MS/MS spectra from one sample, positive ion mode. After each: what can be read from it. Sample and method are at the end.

{"id": 1, "selected_ion_mz": 433.2431, "peaks": {"245.137": [1.00, "C12H21O5+"],"227.127": [0.53, "C12H19O4+"],"397.220": [0.36, "C21H33O7+ loss of 2 H2O"],"415.230": [0.34, "C21H35O8+ loss of H2O"],"416.237": 0.30,"228.125": 0.26,"246.140": 0.24,"125.098": 0.23,"171.096": 0.20,"189.110": 0.17,"118.090": 0.14,"143.113": 0.11,"96.090": 0.10,"91.056": 0.10,"137.054": 0.10,"153.094": 0.10,"397.271": 0.09,"97.098": 0.09}}
Interpretation: Tentative composition C21H37O9+. Elutes at 264 s.

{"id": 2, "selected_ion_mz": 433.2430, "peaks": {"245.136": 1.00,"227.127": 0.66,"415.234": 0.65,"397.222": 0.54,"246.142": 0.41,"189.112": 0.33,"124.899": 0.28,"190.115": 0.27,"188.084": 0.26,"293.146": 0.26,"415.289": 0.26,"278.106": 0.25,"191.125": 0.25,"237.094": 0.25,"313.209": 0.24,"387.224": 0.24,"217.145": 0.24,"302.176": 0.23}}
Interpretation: Tentative composition C21H37O9+. Some main peaks are unassigned, so the spectrum may be mixed. Elutes at 265 s.

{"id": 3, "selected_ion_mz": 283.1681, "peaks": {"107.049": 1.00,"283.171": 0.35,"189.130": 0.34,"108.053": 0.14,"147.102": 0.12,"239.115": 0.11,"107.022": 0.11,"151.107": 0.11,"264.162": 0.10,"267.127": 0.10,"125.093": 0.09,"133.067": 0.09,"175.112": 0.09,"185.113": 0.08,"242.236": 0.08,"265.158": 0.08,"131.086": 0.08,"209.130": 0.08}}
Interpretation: Tentative composition C19H23O2+. Elutes at 267 s.

{"id": 4, "selected_ion_mz": 433.2433, "peaks": {"227.128": [1.00, "C12H19O4+"],"415.230": [0.62, "C21H35O8+ loss of H2O"],"416.237": 0.61,"245.136": [0.47, "C12H21O5+"],"125.096": [0.40, "C8H13O+"],"398.216": 0.26,"171.104": 0.22,"397.228": 0.18,"228.133": 0.15,"245.179": 0.15,"143.104": 0.15,"87.044": [0.15, "C4H7O2+"],"97.101": [0.13, "C7H13+"],"373.265": 0.13,"349.160": 0.12,"193.133": 0.10,"124.079": 0.10,"172.105": 0.10}}
Interpretation: Tentative composition C21H37O9+. Elutes at 267 s.

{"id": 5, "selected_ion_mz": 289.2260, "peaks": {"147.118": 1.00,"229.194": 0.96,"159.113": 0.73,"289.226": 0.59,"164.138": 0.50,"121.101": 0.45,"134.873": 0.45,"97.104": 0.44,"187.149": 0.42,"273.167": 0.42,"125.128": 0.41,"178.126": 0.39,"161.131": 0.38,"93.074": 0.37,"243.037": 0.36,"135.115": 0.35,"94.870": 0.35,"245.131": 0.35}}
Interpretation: By mass alone: 147.118 C11H15+, 121.101 C9H13+. No confident formula. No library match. Elutes at 269 s.

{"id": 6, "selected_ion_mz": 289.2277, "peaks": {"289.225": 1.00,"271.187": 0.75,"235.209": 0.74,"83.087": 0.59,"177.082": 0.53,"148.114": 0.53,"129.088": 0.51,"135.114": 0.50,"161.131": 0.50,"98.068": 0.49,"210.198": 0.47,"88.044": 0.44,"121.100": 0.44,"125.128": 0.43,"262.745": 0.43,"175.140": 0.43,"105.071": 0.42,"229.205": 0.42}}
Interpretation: Precursor loses C2H4O2 to 229.205. No confident formula. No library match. Elutes at 271 s.

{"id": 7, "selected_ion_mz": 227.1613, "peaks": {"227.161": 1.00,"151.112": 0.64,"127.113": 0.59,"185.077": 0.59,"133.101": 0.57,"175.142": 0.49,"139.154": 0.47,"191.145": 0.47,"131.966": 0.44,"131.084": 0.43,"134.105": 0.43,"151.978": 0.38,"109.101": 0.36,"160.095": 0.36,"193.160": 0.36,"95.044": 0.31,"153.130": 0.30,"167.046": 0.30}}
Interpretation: Tentative composition C11H24NaO3+. This ion alone may not settle the call. Some main peaks are unassigned, so the spectrum may be mixed. Elutes at 274 s.

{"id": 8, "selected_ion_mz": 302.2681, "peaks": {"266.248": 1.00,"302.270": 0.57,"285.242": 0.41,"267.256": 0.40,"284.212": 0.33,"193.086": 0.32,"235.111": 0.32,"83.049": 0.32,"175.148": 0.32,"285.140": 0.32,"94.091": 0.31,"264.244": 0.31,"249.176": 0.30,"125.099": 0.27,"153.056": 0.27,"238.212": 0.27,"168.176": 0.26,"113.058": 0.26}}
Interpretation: Tentative composition C17H36NO3+. This scan alone may not settle the call. Some main peaks are unassigned, so the spectrum may be mixed. Elutes at 282 s.

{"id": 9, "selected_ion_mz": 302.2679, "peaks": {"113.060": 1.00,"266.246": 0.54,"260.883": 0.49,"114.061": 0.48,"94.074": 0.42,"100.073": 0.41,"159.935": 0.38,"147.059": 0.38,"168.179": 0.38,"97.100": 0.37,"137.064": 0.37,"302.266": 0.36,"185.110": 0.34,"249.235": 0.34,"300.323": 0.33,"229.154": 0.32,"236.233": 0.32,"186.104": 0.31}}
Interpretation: The ion is C17H36NO3+. This scan alone may not settle the call. Some main peaks are unassigned, so the spectrum may be mixed. Elutes at 284 s.

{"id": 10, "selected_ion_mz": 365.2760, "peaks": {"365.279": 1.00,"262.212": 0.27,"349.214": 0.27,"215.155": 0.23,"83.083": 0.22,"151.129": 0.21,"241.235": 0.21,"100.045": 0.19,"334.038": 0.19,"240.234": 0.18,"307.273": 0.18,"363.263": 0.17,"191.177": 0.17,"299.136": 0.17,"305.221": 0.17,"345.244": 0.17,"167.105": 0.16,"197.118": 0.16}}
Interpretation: Tentative composition C19H38N2NaO3+. This scan alone may not settle the call. Elutes at 288 s.

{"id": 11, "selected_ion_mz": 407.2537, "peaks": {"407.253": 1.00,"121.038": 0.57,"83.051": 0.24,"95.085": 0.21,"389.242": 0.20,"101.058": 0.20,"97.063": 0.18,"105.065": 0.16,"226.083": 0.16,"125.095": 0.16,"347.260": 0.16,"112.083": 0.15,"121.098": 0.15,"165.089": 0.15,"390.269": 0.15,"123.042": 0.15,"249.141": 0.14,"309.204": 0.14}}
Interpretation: Precursor loses H2O to 389.242. No confident formula. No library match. Elutes at 302 s.

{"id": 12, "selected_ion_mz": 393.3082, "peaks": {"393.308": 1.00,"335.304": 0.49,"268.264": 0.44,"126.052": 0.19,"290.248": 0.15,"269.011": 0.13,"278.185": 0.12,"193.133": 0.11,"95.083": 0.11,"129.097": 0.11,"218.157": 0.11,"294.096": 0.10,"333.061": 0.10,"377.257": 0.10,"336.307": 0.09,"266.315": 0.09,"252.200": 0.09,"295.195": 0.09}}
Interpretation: Tentative composition C21H42N2NaO3+. This ion alone may not settle the call. Elutes at 320 s.

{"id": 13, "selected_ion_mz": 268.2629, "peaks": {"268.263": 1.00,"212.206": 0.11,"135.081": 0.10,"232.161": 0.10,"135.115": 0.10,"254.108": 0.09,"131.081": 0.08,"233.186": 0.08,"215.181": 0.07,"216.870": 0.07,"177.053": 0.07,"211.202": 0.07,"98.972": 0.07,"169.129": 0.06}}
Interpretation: Tentative composition C17H34NO+. This scan alone may not settle the call. Elutes at 321 s.

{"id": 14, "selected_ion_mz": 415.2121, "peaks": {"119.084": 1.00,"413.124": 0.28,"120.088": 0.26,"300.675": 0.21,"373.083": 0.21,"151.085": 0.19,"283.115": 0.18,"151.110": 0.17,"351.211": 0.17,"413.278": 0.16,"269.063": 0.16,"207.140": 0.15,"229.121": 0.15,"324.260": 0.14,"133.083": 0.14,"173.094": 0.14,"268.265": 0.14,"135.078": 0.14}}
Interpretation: Tentative composition C24H31O6+. Some main peaks are unassigned, so the spectrum may be mixed. Elutes at 323 s.

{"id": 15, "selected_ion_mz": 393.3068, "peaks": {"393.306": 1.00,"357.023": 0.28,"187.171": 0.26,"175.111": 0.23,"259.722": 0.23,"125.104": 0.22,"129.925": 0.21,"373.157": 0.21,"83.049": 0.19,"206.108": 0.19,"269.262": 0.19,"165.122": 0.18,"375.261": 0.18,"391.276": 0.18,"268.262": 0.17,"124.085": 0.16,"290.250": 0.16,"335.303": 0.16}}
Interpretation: Tentative composition C21H42N2NaO3+. This ion alone may not settle the call. Elutes at 324 s.

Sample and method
Organism or sample type: Homo sapiens
Mass spectrometer: maXis
Study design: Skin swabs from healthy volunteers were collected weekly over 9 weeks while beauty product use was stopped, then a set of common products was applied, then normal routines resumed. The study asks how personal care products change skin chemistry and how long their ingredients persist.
Clinical group: healthy
Time: week 8
Material: skin swab, Arm
Treatment: personal products resumed
Method: C18 positive ESI, maXis Q-TOF
Title: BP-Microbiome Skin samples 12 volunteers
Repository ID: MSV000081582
